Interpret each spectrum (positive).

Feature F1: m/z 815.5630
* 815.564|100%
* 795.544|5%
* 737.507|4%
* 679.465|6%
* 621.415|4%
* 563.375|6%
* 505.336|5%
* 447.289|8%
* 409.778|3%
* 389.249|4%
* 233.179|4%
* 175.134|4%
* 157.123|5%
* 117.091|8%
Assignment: Ion formula probably C46H81NaO8P+. Another ion of the same compound would help confirm this. (p = 0.79). Eluted at 9.8 min.
Peak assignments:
117.091 C6H13O2+
157.123 C9H17O2+
175.134 C9H19O3+
737.507 C40H75NaO8P+ (loss of C6H6)
815.564 C46H81NaO8P+ precursor

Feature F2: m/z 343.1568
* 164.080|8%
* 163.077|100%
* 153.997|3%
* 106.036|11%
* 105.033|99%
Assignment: [M+H]+ of C20H22O5; best candidate, uncertain: Di(propylene glycol) dibenzoate, CC(COCC(C)OC(=O)c1ccccc1)OC(=O)c1ccccc1. Class: Benzene and substituted derivatives. (p = 0.61). Eluted at 8.3 min.
Candidates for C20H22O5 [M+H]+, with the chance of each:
Di(propylene glycol) dibenzoate, CC(COCC(C)OC(=O)c1ccccc1)OC(=O)c1ccccc1: 61%
2-(2-benzoyloxypropoxy)propyl benzoate, CC(COC(=O)c1ccccc1)OCC(C)OC(=O)c1ccccc1: 11%
3-(3-benzoyloxypropoxy)propyl benzoate, O=C(OCCCOCCCOC(=O)c1ccccc1)c1ccccc1: 10%
2-(1-benzoyloxypropan-2-yloxy)propyl benzoate, CC(COC(=O)c1ccccc1)OC(C)COC(=O)c1ccccc1: 9%
something else: 9%
Peak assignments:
105.033 C7H5O+
163.077 C10H11O2+

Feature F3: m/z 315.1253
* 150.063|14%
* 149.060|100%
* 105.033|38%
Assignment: Likely Diethylene glycol dibenzoate, O=C(OCCOCCOC(=O)c1ccccc1)c1ccccc1 or a close isomer (C18H18O5, [M+H]+). (p = 0.89). Eluted at 9.9 min.
Candidates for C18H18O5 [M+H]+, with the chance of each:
Diethylene glycol dibenzoate, O=C(OCCOCCOC(=O)c1ccccc1)c1ccccc1: 42%
something else: 58%
Peak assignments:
105.033 C7H5O+
149.060 C9H9O2+

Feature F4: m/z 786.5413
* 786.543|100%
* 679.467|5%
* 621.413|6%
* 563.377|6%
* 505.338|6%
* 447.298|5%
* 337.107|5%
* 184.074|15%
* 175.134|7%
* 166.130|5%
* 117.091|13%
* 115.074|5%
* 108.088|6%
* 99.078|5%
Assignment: Ion formula probably C44H78NNaO7P+. Another ion of the same compound would help confirm this. (p = 0.76). Eluted at 9.6 min.
Peak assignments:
117.091 C6H13O2+
175.134 C9H19O3+
447.298 C25H45NaO3P+
786.543 C44H78NNaO7P+ precursor

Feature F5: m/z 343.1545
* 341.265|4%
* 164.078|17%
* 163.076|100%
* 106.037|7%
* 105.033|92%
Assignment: [M+H]+ of C20H22O5; best candidate, uncertain: Di(propylene glycol) dibenzoate, CC(COCC(C)OC(=O)c1ccccc1)OC(=O)c1ccccc1. Class: Benzene and substituted derivatives. (p = 0.61). Eluted at 10.2 min.
Candidates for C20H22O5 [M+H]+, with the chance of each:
Di(propylene glycol) dibenzoate, CC(COCC(C)OC(=O)c1ccccc1)OC(=O)c1ccccc1: 61%
2-(2-benzoyloxypropoxy)propyl benzoate, CC(COC(=O)c1ccccc1)OCC(C)OC(=O)c1ccccc1: 11%
3-(3-benzoyloxypropoxy)propyl benzoate, O=C(OCCCOCCCOC(=O)c1ccccc1)c1ccccc1: 10%
2-(1-benzoyloxypropan-2-yloxy)propyl benzoate, CC(COC(=O)c1ccccc1)OC(C)COC(=O)c1ccccc1: 9%
something else: 9%
Peak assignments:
105.033 C7H5O+
163.076 C10H11O2+

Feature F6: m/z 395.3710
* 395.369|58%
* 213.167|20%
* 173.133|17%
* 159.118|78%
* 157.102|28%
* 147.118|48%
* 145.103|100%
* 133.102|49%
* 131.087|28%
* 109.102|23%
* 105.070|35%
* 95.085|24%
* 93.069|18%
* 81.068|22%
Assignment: C29H47+; most likely C29H50O2 as [M+H-2H2O]+. No structure assigned. Class: Steroids and steroid derivatives. (p = 0.90). Eluted at 7.9 min.
Peak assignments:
93.069 C7H9+
95.085 C7H11+
105.070 C8H9+
109.102 C8H13+
131.087 C10H11+
133.102 C10H13+
145.103 C11H13+
147.118 C11H15+
157.102 C12H13+
159.118 C12H15+
173.133 C13H17+
395.369 C29H47+ precursor

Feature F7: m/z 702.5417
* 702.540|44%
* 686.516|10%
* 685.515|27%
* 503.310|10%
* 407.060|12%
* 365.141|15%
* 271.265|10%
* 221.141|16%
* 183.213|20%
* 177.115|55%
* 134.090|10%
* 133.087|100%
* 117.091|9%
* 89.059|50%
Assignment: Ion formula probably C35H76NO12+. A better scan would help confirm this. (p = 0.74). Eluted at 7.4 min.
Peak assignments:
89.059 C4H9O2+
117.091 C6H13O2+
133.087 C6H13O3+
271.265 C17H35O2+
503.310 C22H47O12+
685.515 C35H73O12+ (loss of NH3)
702.540 C35H76NO12+ precursor

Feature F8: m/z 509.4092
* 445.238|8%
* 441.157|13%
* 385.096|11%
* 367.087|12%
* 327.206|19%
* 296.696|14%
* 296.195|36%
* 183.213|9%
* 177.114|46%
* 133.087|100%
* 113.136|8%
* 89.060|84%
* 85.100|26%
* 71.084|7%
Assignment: C27H57O8+; most likely C27H56O8 as [M+H]+. No structure assigned. Class: Organooxygen compounds. A better scan would help confirm this. (p = 0.92). Eluted at 7.5 min.
Candidates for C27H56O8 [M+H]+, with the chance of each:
CCCCCCCCCCCCCOCCOCCOCCOCCOCCOCCOCCO: 12%
CC(C)CCCCCCCCCCOCCOCCOCCOCCOCCOCCOCCO: 8%
something else: 80%

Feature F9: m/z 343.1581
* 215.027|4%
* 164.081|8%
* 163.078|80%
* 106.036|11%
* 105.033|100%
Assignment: C20H23O5+; most likely C20H22O5 as [M+H]+. No structure assigned. Class: Benzene and substituted derivatives. A better scan would help confirm this. (p = 0.80). Eluted at 7.7 min.
Candidates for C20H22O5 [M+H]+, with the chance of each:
Di(propylene glycol) dibenzoate, CC(COCC(C)OC(=O)c1ccccc1)OC(=O)c1ccccc1: 30%
3-(3-benzoyloxypropoxy)propyl benzoate, O=C(OCCCOCCCOC(=O)c1ccccc1)c1ccccc1: 19%
2-(2-benzoyloxypropoxy)propyl benzoate, CC(COC(=O)c1ccccc1)OCC(C)OC(=O)c1ccccc1: 11%
3-(2-benzoyloxypropoxy)propyl benzoate, CC(COCCCOC(=O)c1ccccc1)OC(=O)c1ccccc1: 9%
something else: 31%
Peak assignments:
105.033 C7H5O+

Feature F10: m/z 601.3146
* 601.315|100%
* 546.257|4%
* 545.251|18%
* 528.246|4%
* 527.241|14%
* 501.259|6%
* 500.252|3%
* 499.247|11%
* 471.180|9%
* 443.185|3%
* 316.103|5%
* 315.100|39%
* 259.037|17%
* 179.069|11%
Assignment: C28H51NaO10P+; most likely C28H51O10P as [M+Na]+. No structure assigned. (p = 0.85). Eluted at 8.3 min.
Peak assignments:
179.069 C8H12NaO3+
443.185 C19H33NaO8P+
471.180 C20H33NaO9P+
527.241 C24H41NaO9P+ (loss of C4H10O)
545.251 C24H43NaO10P+ (loss of C4H8)
601.315 C28H51NaO10P+ precursor

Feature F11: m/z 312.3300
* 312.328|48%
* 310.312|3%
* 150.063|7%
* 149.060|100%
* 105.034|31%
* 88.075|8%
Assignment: Ion formula C20H42NO+; adduct and structure open. A better scan would help confirm this. Some main peaks are unassigned, so the spectrum may be mixed. Eluted at 8.9 min.

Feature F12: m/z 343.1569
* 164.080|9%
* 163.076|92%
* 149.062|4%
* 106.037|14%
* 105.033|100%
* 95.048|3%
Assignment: [M+H]+ of C20H22O5; best candidate, uncertain: Di(propylene glycol) dibenzoate, CC(COCC(C)OC(=O)c1ccccc1)OC(=O)c1ccccc1. Class: Benzene and substituted derivatives. (p = 0.61). Eluted at 8.8 min.
Candidates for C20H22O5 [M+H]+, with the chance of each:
Di(propylene glycol) dibenzoate, CC(COCC(C)OC(=O)c1ccccc1)OC(=O)c1ccccc1: 61%
2-(2-benzoyloxypropoxy)propyl benzoate, CC(COC(=O)c1ccccc1)OCC(C)OC(=O)c1ccccc1: 11%
3-(3-benzoyloxypropoxy)propyl benzoate, O=C(OCCCOCCCOC(=O)c1ccccc1)c1ccccc1: 10%
2-(1-benzoyloxypropan-2-yloxy)propyl benzoate, CC(COC(=O)c1ccccc1)OC(C)COC(=O)c1ccccc1: 9%
something else: 9%
Peak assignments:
105.033 C7H5O+
163.076 C10H11O2+

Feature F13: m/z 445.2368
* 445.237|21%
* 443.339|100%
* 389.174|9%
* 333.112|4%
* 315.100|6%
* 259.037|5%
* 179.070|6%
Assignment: Ion formula probably C20H39NaO7P+. Some main peaks are unassigned, so the spectrum may be mixed. Eluted at 7.5 min.

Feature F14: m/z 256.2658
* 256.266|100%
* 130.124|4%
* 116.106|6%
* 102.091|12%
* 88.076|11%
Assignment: Likely Palmitamide, CCCCCCCCCCCCCCCC(N)=O or a close isomer (C16H33NO, [M+H]+). Class: Fatty Acyls. (p = 0.77). Eluted at 7.8 min.
Candidates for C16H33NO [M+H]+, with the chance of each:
Palmitamide, CCCCCCCCCCCCCCCC(N)=O: 77%
something else: 23%
Peak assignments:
88.076 C4H10NO+
102.091 C5H12NO+
116.106 C6H14NO+
130.124 C7H16NO+
256.266 C16H34NO+ precursor

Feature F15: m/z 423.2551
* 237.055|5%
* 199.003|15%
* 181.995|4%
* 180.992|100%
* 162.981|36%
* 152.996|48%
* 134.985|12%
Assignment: [M+H]+ of C20H39O7P; best candidate, uncertain: dibutyl 2-dibutoxyphosphorylbutanedioate, CCCCOC(=O)CC(C(=O)OCCCC)P(=O)(OCCCC)OCCCC. A better scan would help confirm this. (p = 0.58). Eluted at 7.5 min.
Candidates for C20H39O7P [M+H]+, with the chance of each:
dibutyl 2-dibutoxyphosphorylbutanedioate, CCCCOC(=O)CC(C(=O)OCCCC)P(=O)(OCCCC)OCCCC: 58%
something else: 42%
Peak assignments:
134.985 C3H4O4P+
152.996 C3H6O5P+
162.981 C4H4O5P+
180.992 C4H6O6P+

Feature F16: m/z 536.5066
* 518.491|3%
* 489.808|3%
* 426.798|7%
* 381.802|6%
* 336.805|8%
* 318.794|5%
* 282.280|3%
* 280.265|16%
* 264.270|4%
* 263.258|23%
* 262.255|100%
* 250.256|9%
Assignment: C34H66NO3+; most likely C34H65NO3 as [M+H]+. No structure assigned. A better scan would help confirm this. (p = 0.81). Eluted at 10.3 min.
Peak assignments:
262.255 C18H32N+
264.270 C18H34N+
280.265 C18H34NO+

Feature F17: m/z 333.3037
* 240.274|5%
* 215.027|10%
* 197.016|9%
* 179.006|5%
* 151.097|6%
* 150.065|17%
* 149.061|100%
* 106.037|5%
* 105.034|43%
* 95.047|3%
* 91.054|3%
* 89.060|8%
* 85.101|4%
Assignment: Ion formula probably C19H41O4+. A better scan would help confirm this. Some main peaks are unassigned, so the spectrum may be mixed. Eluted at 7.6 min.

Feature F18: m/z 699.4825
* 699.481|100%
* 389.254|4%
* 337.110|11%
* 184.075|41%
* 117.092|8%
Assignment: Ion formula probably C38H69NO8P+. The selected precursor is its M+1 isotope peak. (p = 0.51). Eluted at 9.1 min.

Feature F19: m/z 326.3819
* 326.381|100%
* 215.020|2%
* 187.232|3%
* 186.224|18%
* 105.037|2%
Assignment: Ion formula C22H48N+; adduct and structure open. A better scan would help confirm this. Eluted at 7.9 min.

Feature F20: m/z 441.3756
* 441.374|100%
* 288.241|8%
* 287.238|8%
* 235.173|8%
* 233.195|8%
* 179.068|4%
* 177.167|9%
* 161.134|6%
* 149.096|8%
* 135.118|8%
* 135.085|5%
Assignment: Ion formula C30H49O2+; adduct and structure open. A better scan would help confirm this. Eluted at 9.0 min.

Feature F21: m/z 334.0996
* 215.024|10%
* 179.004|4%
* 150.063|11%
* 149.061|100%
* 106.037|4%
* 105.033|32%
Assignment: Unknown. Eluted at 7.9 min.

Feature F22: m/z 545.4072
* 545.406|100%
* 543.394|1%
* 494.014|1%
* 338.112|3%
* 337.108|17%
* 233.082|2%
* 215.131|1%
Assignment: Ion formula probably C28H58NaO8+. Another ion of the same compound would help confirm this. Eluted at 7.9 min.

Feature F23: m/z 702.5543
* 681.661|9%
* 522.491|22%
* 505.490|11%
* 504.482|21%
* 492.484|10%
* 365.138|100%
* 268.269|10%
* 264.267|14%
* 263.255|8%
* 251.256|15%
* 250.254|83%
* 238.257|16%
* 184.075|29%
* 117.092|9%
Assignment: Ion formula C39H76NO9+; adduct and structure open. (p = 1.00). Eluted at 9.5 min.
Peak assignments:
117.092 C6H13O2+
184.075 C12H10NO+
250.254 C17H32N+
264.267 C18H34N+
504.482 C33H62NO2+
522.491 C33H64NO3+

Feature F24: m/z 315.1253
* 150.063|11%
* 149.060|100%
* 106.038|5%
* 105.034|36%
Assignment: Likely Diethylene glycol dibenzoate, O=C(OCCOCCOC(=O)c1ccccc1)c1ccccc1 or a close isomer (C18H18O5, [M+H]+). (p = 0.89). Eluted at 9.4 min.
Candidates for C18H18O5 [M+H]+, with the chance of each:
Diethylene glycol dibenzoate, O=C(OCCOCCOC(=O)c1ccccc1)c1ccccc1: 42%
something else: 58%
Peak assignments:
105.034 C7H5O+
149.060 C9H9O2+

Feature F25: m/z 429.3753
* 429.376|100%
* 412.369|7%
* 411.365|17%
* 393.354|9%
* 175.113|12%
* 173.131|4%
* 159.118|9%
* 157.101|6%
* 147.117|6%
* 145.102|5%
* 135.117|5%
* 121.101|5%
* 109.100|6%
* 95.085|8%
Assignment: Tentatively CCC(CCC(C)C1CCC2C3C(=O)C=C4CC(O)CCC4(C)C3CCC12C)C(C)C or a related isomer (C29H48O2, [M+H]+). Class: Steroids and steroid derivatives. (p = 0.50). Eluted at 9.4 min.
Candidates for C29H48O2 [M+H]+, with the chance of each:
CCC(CCC(C)C1CCC2C3C(=O)C=C4CC(O)CCC4(C)C3CCC12C)C(C)C: 24%
6alpha-hydroxystigmast-4-en-3-one, CCC(CCC(C)C1CCC2C3CC(O)C4=CC(=O)CCC4(C)C3CCC12C)C(C)C: 10%
CCC(CCC(C)C1CCC2C3C(C=O)=C4CC(O)CCC4(C)C3CCC12C)C(C)C: 5%
something else: 61%
Peak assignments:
95.085 C7H11+
121.101 C9H13+
135.117 C10H15+
145.102 C11H13+
147.117 C11H15+
157.101 C12H13+
159.118 C12H15+
173.131 C13H17+
175.113 C12H15O+
393.354 C29H45+ (loss of 2 H2O)
411.365 C29H47O+ (loss of H2O)
429.376 C29H49O2+ precursor

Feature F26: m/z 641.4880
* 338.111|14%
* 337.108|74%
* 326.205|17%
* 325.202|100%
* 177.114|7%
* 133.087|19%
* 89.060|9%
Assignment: Ion formula C33H69O11+; adduct and structure open. Class: Organooxygen compounds. A better scan would help confirm this. (p = 0.95). Eluted at 7.5 min.
Peak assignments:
89.060 C4H9O2+
133.087 C6H13O3+
177.114 C8H17O4+
325.202 C18H29O5+

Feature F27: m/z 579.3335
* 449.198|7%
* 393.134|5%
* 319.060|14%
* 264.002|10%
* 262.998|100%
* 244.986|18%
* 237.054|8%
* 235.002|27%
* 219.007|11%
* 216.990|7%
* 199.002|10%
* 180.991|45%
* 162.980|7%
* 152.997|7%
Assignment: Ion formula probably C28H52O10P+. Eluted at 8.3 min.

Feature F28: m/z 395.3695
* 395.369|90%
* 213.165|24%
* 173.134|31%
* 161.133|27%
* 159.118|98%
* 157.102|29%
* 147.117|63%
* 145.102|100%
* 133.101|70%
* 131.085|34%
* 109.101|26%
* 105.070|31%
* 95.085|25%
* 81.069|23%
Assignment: C29H47+; most likely C29H50O2 as [M+H-2H2O]+. No structure assigned. Class: Steroids and steroid derivatives. (p = 0.90). Eluted at 9.2 min.
Peak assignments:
81.069 C6H9+
95.085 C7H11+
105.070 C8H9+
109.101 C8H13+
131.085 C10H11+
133.101 C10H13+
145.102 C11H13+
147.117 C11H15+
157.102 C12H13+
159.118 C12H15+
161.133 C12H17+
213.165 C16H21+
395.369 C29H47+ precursor

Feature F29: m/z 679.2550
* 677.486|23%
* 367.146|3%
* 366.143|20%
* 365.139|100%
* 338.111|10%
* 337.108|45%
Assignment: Candidate ion formulas, none certain: C40H39O10+ 0.14. Eluted at 7.7 min.

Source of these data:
Sample origin: Homo sapiens
MS platform: maXis
Preparation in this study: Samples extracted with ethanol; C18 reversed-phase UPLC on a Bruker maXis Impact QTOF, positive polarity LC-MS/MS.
Run details: clinical group: healthy late preterm infant; material: feces; method: C18 RP-UPLC maXis Impact positive mode
Accession: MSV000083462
